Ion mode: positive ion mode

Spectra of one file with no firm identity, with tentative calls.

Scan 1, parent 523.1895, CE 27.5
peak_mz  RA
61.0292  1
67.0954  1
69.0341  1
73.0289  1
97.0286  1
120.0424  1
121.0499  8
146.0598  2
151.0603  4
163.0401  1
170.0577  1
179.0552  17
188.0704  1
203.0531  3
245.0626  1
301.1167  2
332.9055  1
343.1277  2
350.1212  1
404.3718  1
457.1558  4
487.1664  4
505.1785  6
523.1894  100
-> Mass differences fit H2O to 505.1785. By mass alone: 151.0603 C5H11O5+, 146.0598 C9H8NO+, 121.0499 C4H9O4+. Formula: undetermined. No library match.

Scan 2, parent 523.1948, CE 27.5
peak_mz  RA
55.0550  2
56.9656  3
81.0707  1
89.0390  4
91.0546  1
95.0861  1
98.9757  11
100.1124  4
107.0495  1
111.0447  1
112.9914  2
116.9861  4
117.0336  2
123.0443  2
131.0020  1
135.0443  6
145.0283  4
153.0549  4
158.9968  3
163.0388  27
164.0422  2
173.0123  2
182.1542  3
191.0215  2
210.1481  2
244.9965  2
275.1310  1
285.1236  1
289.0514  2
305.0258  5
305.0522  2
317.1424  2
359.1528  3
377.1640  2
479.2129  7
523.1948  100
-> By mass alone: 153.0549 C8H9O3+, 123.0443 C7H7O2+, 100.1124 C6H14N+, 95.0861 C7H11+, 89.0390 C7H5+. Formula: undetermined. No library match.

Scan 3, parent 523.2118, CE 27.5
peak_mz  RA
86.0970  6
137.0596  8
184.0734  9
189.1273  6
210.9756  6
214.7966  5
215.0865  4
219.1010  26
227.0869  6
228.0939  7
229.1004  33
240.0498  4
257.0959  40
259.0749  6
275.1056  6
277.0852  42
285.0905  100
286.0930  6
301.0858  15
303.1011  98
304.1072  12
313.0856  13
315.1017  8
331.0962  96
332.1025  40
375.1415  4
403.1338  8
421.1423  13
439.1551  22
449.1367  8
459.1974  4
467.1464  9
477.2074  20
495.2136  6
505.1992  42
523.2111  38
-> Mass differences fit CH2O2 to 477.2074. Main product ions: 331.0962 C21H15O4+, 303.1011 C20H15O3+, 285.0905 C20H13O2+. Ion formula probably C33H31O6+.
